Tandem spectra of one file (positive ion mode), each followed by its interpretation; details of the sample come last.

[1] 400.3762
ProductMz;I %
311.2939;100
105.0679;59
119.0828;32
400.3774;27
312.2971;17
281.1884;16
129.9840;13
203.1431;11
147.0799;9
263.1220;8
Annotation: Ion formula probably C24H50NO3+. (p = 0.54). It comes off at 12.5 min.
Peak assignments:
- 105.0679 C8H9+
- 119.0828 C9H11+
- 311.2939 C20H39O2+ (loss of C4H11NO)
- 400.3774 C24H50NO3+ (precursor)

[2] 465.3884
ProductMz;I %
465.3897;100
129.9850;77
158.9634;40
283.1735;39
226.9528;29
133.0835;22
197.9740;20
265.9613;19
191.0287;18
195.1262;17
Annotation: No confident match or formula. It comes off at 14.3 min.

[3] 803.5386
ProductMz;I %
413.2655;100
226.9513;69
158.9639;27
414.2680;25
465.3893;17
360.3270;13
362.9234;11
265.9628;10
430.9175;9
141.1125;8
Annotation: Ion formula probably C48H76NaO8+. Much of the strong signal is not assigned to this ion. It comes off at 14.2 min.

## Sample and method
Organisms in the study include: Xenorhabdus, Photorhabdus
Mass spectrometer: impact
Preparation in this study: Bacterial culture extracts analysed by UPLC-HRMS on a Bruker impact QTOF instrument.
Data set: Xenorhabdus Photorhabdus GoetheUni
